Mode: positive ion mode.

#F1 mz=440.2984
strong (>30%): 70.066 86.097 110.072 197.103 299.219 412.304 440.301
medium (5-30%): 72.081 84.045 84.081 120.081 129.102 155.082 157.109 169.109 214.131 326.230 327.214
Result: Tentative composition C20H38N7O4+. Another ion of the same compound would help confirm this. Retention time: 2.1 min.
Fragment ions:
70.066 = C4H8N+
72.081 = C4H10N+
84.045 = C4H6NO+
84.081 = C5H10N+
86.097 = C5H12N+
110.072 = C5H8N3+
120.081 = C8H10N+
155.082 = C7H11N2O2+
157.109 = C6H13N4O+
169.109 = C7H13N4O+
197.103 = C8H13N4O2+
214.131 = C8H16N5O2+
299.219 = C13H27N6O2+
326.230 = C14H28N7O2+
327.214 = C14H27N6O3+
412.304 = C19H38N7O3+ (CO lost)
440.301 = precursor

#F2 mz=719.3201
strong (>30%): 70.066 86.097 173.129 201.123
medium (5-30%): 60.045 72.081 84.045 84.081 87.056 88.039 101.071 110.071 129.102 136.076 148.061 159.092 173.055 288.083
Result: Tentative composition C28H47N8O14+. Retention time: 2.2 min.
Fragment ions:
60.045 = C2H6NO+
70.066 = C4H8N+
72.081 = C4H10N+
84.045 = C4H6NO+
84.081 = C5H10N+
86.097 = C5H12N+
87.056 = C3H7N2O+
88.039 = C3H6NO2+
101.071 = C4H9N2O+
110.071 = C5H8N3+
136.076 = C8H10NO+
148.061 = C5H10NO4+
159.092 = C10H11N2+
173.055 = C6H9N2O4+
173.129 = C8H17N2O2+
201.123 = C9H17N2O3+

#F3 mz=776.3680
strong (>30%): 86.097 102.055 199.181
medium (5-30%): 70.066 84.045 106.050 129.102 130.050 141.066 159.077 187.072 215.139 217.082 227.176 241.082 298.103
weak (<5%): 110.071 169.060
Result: By mass alone: 159.077 C6H11N2O3+, 141.066 C6H9N2O2+, 130.050 C5H8NO3+, 106.050 C3H8NO3+, 102.055 C4H8NO2+, 86.097 C5H12N+, 84.045 C4H6NO+, 70.066 C4H8N+. No formula scored well. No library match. Retention time: 2.1 min.

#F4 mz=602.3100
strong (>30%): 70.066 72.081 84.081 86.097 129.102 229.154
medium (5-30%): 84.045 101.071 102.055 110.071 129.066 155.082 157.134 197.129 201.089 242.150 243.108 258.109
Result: Tentative composition C28H48N3O9S+. The call may need more than this one scan. Retention time: 2.0 min.
Fragment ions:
70.066 = C4H8N+
72.081 = C4H10N+
84.045 = C4H6NO+
84.081 = C5H10N+
86.097 = C5H12N+
101.071 = C4H9N2O+
102.055 = C4H8NO2+
110.071 = C5H8N3+
129.066 = C5H9N2O2+
155.082 = C7H11N2O2+
157.134 = C8H17N2O+
197.129 = C10H17N2O2+
229.154 = C11H21N2O3+
242.150 = C11H20N3O3+
243.108 = C8H19O8+
258.109 = C10H16N3O5+

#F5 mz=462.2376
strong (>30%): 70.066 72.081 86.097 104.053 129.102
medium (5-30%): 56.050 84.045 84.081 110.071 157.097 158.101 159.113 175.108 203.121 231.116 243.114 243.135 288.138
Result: Tentative composition C19H36N5O6S+. Retention time: 2.2 min.
Fragment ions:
56.050 = C3H6N+
70.066 = C4H8N+
72.081 = C4H10N+
84.045 = C4H6NO+
84.081 = C5H10N+
86.097 = C5H12N+
104.053 = C4H10NS+
110.071 = C5H8N3+
157.097 = C7H13N2O2+
159.113 = C7H15N2O2+
175.108 = C7H15N2O3+
203.121 = C9H19N2OS+
243.135 = C11H19N2O4+
288.138 = C12H22N3O3S+

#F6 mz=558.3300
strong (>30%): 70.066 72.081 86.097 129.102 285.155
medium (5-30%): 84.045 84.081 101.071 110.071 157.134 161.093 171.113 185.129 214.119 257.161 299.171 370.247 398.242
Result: By mass alone: 171.113 C8H15N2O2+, 157.134 C8H17N2O+, 110.071 C5H8N3+, 101.071 C4H9N2O+, 86.097 C5H12N+, 84.081 C5H10N+, 84.045 C4H6NO+, 72.081 C4H10N+, 70.066 C4H8N+. No formula scored well. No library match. Retention time: 2.0 min.

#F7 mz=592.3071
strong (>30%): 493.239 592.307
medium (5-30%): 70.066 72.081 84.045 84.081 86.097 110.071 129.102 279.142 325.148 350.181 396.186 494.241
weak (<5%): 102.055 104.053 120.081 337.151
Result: Tentative composition C25H43N7NaO8+. Retention time: 2.1 min.
Fragment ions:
70.066 = C4H8N+
72.081 = C4H10N+
84.045 = C4H6NO+
84.081 = C5H10N+
86.097 = C5H12N+
102.055 = C4H8NO2+
110.071 = C5H8N3+
120.081 = C8H10N+
337.151 = C15H21N4O5+
592.307 = precursor

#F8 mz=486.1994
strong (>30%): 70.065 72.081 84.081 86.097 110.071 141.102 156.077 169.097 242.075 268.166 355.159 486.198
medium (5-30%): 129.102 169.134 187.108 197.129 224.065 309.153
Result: C18H33N5NaO7S+; most likely C18H33N5O7S as [M+Na]+. No structure assigned. Another ion of the same compound would help confirm this. Retention time: 2.0 min.
Fragment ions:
70.065 = C4H8N+
72.081 = C4H10N+
84.081 = C5H10N+
86.097 = C5H12N+
110.071 = C5H8N3+
141.102 = C7H13N2O+
156.077 = C6H10N3O2+
169.097 = C8H13N2O2+
169.134 = C9H17N2O+
187.108 = C8H15N2O3+
197.129 = C10H17N2O2+
224.065 = C7H11N3NaO4+
268.166 = C13H22N3O3+
355.159 = C13H24N4NaO6+
486.198 = precursor

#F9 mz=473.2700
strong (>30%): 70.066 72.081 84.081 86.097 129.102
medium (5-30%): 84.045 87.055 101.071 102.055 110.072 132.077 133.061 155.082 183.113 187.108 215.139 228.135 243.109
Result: Tentative composition C20H37N6O7+. A better scan would help confirm this. Retention time: 2.0 min.
Fragment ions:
70.066 = C4H8N+
72.081 = C4H10N+
84.045 = C4H6NO+
84.081 = C5H10N+
86.097 = C5H12N+
87.055 = C3H7N2O+
101.071 = C4H9N2O+
102.055 = C4H8NO2+
110.072 = C5H8N3+
132.077 = C4H10N3O2+
133.061 = C4H9N2O3+
155.082 = C7H11N2O2+
183.113 = C9H15N2O2+
187.108 = C8H15N2O3+
215.139 = C10H19N2O3+
228.135 = C10H18N3O3+
243.109 = C9H15N4O4+

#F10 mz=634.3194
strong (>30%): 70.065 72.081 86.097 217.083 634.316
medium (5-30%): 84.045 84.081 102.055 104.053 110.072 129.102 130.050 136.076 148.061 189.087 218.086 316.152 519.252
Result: C29H44N7O9+; most likely C29H43N7O9 as [M+H]+. No structure assigned. A better scan would help confirm this. Retention time: 2.0 min.
Fragment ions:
70.065 = C4H8N+
72.081 = C4H10N+
84.045 = C4H6NO+
84.081 = C5H10N+
86.097 = C5H12N+
102.055 = C4H8NO2+
110.072 = C5H8N3+
130.050 = C5H8NO3+
136.076 = C8H10NO+
189.087 = C7H13N2O4+
634.316 = precursor
Chance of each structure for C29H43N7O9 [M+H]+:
CC(NC(=O)C(C)NC(=O)C1CCCN1C(=O)C(CC(N)=O)NC(=O)C(N)C(C)C)C(=O)NC(Cc1ccc(O)cc1)C(=O)O (in silico), p=12%
none of these, p=88%

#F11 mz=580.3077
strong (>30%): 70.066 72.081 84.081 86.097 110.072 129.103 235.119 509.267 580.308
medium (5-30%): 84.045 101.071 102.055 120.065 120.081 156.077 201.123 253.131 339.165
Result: Tentative composition C26H42N7O8+. Another ion of the same compound would help confirm this. Retention time: 2.1 min.
Fragment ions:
70.066 = C4H8N+
72.081 = C4H10N+
84.045 = C4H6NO+
84.081 = C5H10N+
86.097 = C5H12N+
101.071 = C4H9N2O+
102.055 = C4H8NO2+
110.072 = C5H8N3+
120.065 = C4H10NO3+
120.081 = C8H10N+
156.077 = C6H10N3O2+
201.123 = C9H17N2O3+
253.131 = C11H17N4O3+
580.308 = precursor

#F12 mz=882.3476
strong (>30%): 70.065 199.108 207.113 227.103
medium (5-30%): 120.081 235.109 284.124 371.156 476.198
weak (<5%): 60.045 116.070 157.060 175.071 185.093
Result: By mass alone: 120.081 C8H10N+, 70.065 C4H8N+. No formula scored well. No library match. Retention time: 2.2 min.

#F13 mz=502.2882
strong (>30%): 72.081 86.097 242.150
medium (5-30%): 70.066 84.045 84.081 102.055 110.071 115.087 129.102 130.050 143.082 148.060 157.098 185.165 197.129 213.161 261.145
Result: Tentative composition C22H40N5O8+. Retention time: 2.0 min.
Fragment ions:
70.066 = C4H8N+
72.081 = C4H10N+
84.045 = C4H6NO+
84.081 = C5H10N+
86.097 = C5H12N+
102.055 = C4H8NO2+
110.071 = C5H8N3+
115.087 = C5H11N2O+
130.050 = C5H8NO3+
143.082 = C6H11N2O2+
148.060 = C5H10NO4+
157.098 = C7H13N2O2+
185.165 = C10H21N2O+
197.129 = C10H17N2O2+
213.161 = C11H21N2O2+
242.150 = C11H20N3O3+
261.145 = C11H21N2O5+

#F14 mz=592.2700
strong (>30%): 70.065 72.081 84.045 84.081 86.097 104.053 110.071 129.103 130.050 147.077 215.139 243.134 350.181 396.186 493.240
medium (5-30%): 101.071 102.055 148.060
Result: Tentative composition C26H38N7O9+. Another ion of the same compound would help confirm this. Retention time: 2.1 min.
Fragment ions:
70.065 = C4H8N+
72.081 = C4H10N+
84.045 = C4H6NO+
84.081 = C5H10N+
86.097 = C5H12N+
101.071 = C4H9N2O+
102.055 = C4H8NO2+
110.071 = C5H8N3+
130.050 = C5H8NO3+
147.077 = C5H11N2O3+
148.060 = C5H10NO4+
215.139 = C10H19N2O3+
350.181 = C15H28NO8+
493.240 = C22H33N6O7+ (C4H5NO2 lost)

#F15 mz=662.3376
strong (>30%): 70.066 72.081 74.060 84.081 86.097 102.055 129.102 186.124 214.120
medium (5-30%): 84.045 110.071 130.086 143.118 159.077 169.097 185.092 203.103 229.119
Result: C27H48N7O12+; most likely C27H47N7O12 as [M+H]+. No structure assigned. A better scan would help confirm this. Retention time: 2.2 min.
Fragment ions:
70.066 = C4H8N+
72.081 = C4H10N+
74.060 = C3H8NO+
84.045 = C4H6NO+
84.081 = C5H10N+
86.097 = C5H12N+
102.055 = C4H8NO2+
110.071 = C5H8N3+
130.086 = C6H12NO2+
143.118 = C7H15N2O+
159.077 = C6H11N2O3+
169.097 = C8H13N2O2+
185.092 = C8H13N2O3+
186.124 = C8H16N3O2+
203.103 = C8H15N2O4+
Chance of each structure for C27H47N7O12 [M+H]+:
CC(C)C(NC(=O)C(CCC(=O)O)NC(=O)C(NC(=O)C(NC(=O)C(NC(=O)C(N)CC(N)=O)C(C)C)C(C)O)C(C)O)C(=O)O (in silico), p=14%
none of these, p=86%

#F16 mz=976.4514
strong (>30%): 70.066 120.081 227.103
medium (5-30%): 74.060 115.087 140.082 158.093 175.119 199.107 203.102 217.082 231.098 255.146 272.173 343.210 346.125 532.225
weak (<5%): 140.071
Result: Tentatively CC(N)C(=O)NCC(=O)NC(Cc1ccccc1)C(=O)NC(C)C(=O)NCC(=O)NC(CC(=O)O)C(=O)NC(CC(=O)O)C(=O)NC(C)C(=O)N1CCCC1C(=O)NC(CCCN=C(N)N)C(=O)O or a related isomer (C41H61N13O15, [M+H]+). A better scan would help confirm this. Retention time: 2.1 min.
Fragment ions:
70.066 = C4H8N+
74.060 = C3H8NO+
115.087 = C5H11N2O+
120.081 = C8H10N+
140.071 = C7H10NO2+
140.082 = C6H10N3O+
158.093 = C6H12N3O2+
175.119 = C6H15N4O2+
199.107 = C9H15N2O3+
203.102 = C8H15N2O4+
217.082 = C8H13N2O5+
227.103 = C10H15N2O4+
231.098 = C9H15N2O5+
255.146 = C11H19N4O3+
Chance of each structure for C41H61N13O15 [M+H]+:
CC(N)C(=O)NCC(=O)NC(Cc1ccccc1)C(=O)NC(C)C(=O)NCC(=O)NC(CC(=O)O)C(=O)NC(CC(=O)O)C(=O)NC(C)C(=O)N1CCCC1C(=O)NC(CCCN=C(N)N)C(=O)O, p=21%
none of these, p=79%

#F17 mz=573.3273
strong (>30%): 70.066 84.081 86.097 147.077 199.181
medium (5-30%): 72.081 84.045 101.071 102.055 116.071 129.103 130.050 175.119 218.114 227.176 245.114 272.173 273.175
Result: C25H45N6O9+; most likely C25H44N6O9 as [M+H]+. No structure assigned. Retention time: 2.0 min.
Fragment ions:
70.066 = C4H8N+
72.081 = C4H10N+
84.045 = C4H6NO+
84.081 = C5H10N+
86.097 = C5H12N+
101.071 = C4H9N2O+
102.055 = C4H8NO2+
116.071 = C5H10NO2+
130.050 = C5H8NO3+
147.077 = C5H11N2O3+
175.119 = C6H15N4O2+
199.181 = C11H23N2O+
218.114 = C8H16N3O4+
227.176 = C12H23N2O2+
272.173 = C11H22N5O3+

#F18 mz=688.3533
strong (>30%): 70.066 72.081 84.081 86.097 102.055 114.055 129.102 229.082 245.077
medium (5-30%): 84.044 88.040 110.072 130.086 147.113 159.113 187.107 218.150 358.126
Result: Tentative composition C29H50N7O12+. Retention time: 2.2 min.
Fragment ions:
70.066 = C4H8N+
72.081 = C4H10N+
84.044 = C4H6NO+
84.081 = C5H10N+
86.097 = C5H12N+
88.040 = C3H6NO2+
102.055 = C4H8NO2+
110.072 = C5H8N3+
114.055 = C5H8NO2+
130.086 = C6H12NO2+
147.113 = C6H15N2O2+
159.113 = C7H15N2O2+
187.107 = C8H15N2O3+
218.150 = C9H20N3O3+
229.082 = C9H13N2O5+
245.077 = C9H13N2O6+

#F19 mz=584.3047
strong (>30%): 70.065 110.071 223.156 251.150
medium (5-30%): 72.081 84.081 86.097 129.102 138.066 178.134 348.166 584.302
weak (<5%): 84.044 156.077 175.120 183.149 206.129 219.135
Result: Tentative composition C25H42N7O9+. Retention time: 2.1 min.
Fragment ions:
70.065 = C4H8N+
72.081 = C4H10N+
84.044 = C4H6NO+
84.081 = C5H10N+
86.097 = C5H12N+
110.071 = C5H8N3+
138.066 = C6H8N3O+
156.077 = C6H10N3O2+
178.134 = C10H16N3+
183.149 = C10H19N2O+
223.156 = C11H19N4O+
584.302 = precursor

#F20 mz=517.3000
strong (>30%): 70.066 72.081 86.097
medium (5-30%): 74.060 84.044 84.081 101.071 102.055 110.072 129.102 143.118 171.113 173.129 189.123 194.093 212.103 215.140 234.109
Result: Tentative composition C22H41N6O8+. A better scan would help confirm this. Retention time: 2.0 min.
Fragment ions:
70.066 = C4H8N+
72.081 = C4H10N+
74.060 = C3H8NO+
84.044 = C4H6NO+
84.081 = C5H10N+
86.097 = C5H12N+
101.071 = C4H9N2O+
102.055 = C4H8NO2+
110.072 = C5H8N3+
143.118 = C7H15N2O+
171.113 = C8H15N2O2+
173.129 = C8H17N2O2+
189.123 = C8H17N2O3+
194.093 = C9H12N3O2+
212.103 = C9H14N3O3+
215.140 = C10H19N2O3+
234.109 = C8H16N3O5+

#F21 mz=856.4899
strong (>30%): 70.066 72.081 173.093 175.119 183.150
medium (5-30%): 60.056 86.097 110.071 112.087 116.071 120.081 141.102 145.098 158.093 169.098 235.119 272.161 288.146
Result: Tentative composition C37H66N11O12+. Retention time: 2.2 min.
Fragment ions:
70.066 = C4H8N+
72.081 = C4H10N+
86.097 = C5H12N+
110.071 = C5H8N3+
112.087 = C5H10N3+
116.071 = C5H10NO2+
120.081 = C8H10N+
141.102 = C7H13N2O+
145.098 = C6H13N2O2+
158.093 = C6H12N3O2+
169.098 = C8H13N2O2+
173.093 = C7H13N2O3+
175.119 = C6H15N4O2+
183.150 = C10H19N2O+
235.119 = C11H15N4O2+
272.161 = C12H22N3O4+
288.146 = C14H18N5O2+

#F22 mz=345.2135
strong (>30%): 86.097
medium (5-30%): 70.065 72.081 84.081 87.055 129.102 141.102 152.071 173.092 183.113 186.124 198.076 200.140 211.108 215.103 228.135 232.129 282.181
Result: Tentatively Ile-Asn-Val, CCC(C)C(N)C(=O)NC(CC(N)=O)C(=O)NC(C(=O)O)C(C)C or a related isomer (C15H28N4O5, [M+H]+). Retention time: 2.1 min.
Fragment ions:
70.065 = C4H8N+
72.081 = C4H10N+
84.081 = C5H10N+
86.097 = C5H12N+
87.055 = C3H7N2O+
141.102 = C7H13N2O+
152.071 = C8H10NO2+
173.092 = C7H13N2O3+
183.113 = C9H15N2O2+
186.124 = C8H16N3O2+
198.076 = C9H12NO4+
200.140 = C9H18N3O2+
211.108 = C10H15N2O3+
215.103 = C9H15N2O4+
228.135 = C10H18N3O3+
232.129 = C9H18N3O4+
282.181 = C14H24N3O3+ (CH5NO2 lost)
Chance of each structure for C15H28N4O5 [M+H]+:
Ile-Asn-Val, CCC(C)C(N)C(=O)NC(CC(N)=O)C(=O)NC(C(=O)O)C(C)C, p=38%
Leu-Asn-Val, CC(C)CC(N)C(=O)NC(CC(N)=O)C(=O)NC(C(=O)O)C(C)C, p=7%
none of these, p=55%

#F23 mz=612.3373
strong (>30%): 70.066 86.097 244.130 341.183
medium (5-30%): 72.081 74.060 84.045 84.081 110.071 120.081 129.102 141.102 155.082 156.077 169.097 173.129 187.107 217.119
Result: Tentative composition C27H46N7O9+. Retention time: 2.0 min.
Fragment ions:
70.066 = C4H8N+
72.081 = C4H10N+
74.060 = C3H8NO+
84.045 = C4H6NO+
84.081 = C5H10N+
86.097 = C5H12N+
110.071 = C5H8N3+
120.081 = C8H10N+
141.102 = C7H13N2O+
155.082 = C7H11N2O2+
156.077 = C6H10N3O2+
169.097 = C8H13N2O2+
173.129 = C8H17N2O2+
187.107 = C8H15N2O3+
341.183 = C15H25N4O5+

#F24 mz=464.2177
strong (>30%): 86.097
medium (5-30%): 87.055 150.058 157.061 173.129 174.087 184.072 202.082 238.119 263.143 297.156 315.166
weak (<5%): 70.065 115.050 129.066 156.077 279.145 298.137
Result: C18H34N5O7S+; most likely C18H33N5O7S as [M+H]+. No structure assigned. Likely class: Polypeptides. Retention time: 2.0 min.
Fragment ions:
70.065 = C4H8N+
86.097 = C5H12N+
87.055 = C3H7N2O+
115.050 = C4H7N2O2+
129.066 = C5H9N2O2+
150.058 = C5H12NO2S+
156.077 = C6H10N3O2+
157.061 = C6H9N2O3+
173.129 = C8H17N2O2+
174.087 = C6H12N3O3+
184.072 = C7H10N3O3+
202.082 = C7H12N3O4+
238.119 = C11H16N3O3+
263.143 = C11H23N2O3S+
297.156 = C13H21N4O4+
315.166 = C13H23N4O5+
Chance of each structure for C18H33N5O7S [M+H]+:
CCC(C)C(NC(=O)C(CO)NC(=O)C(N)CC(N)=O)C(=O)NC(CCSC)C(=O)O (in silico), p=10%
CSCCC(NC(=O)C(CC(C)C)NC(=O)C(CO)NC(=O)C(N)CC(N)=O)C(=O)O (in silico), p=6%
none of these, p=84%

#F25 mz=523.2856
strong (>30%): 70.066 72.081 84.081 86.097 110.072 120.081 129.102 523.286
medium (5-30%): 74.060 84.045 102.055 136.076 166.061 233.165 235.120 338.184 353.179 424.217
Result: C22H40N6NaO7+; most likely C22H40N6O7 as [M+Na]+. No structure assigned. Another ion of the same compound would help confirm this. Retention time: 2.1 min.
Fragment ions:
70.066 = C4H8N+
72.081 = C4H10N+
74.060 = C3H8NO+
84.045 = C4H6NO+
84.081 = C5H10N+
86.097 = C5H12N+
102.055 = C4H8NO2+
110.072 = C5H8N3+
120.081 = C8H10N+
136.076 = C8H10NO+
166.061 = C7H8N3O2+
233.165 = C14H21N2O+
235.120 = C11H15N4O2+
424.217 = C17H31N5NaO6+ (C5H9NO lost)
523.286 = precursor

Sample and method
Organism or sample type: Mus musculus
Mass spectrometer: Q Exactive
Preparation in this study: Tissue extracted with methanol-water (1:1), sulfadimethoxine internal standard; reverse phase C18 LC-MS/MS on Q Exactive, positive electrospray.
Extract: methanol-water (1:1)
Method: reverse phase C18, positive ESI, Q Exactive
Title: ABX 3D Mouse Plates 1-16
MassIVE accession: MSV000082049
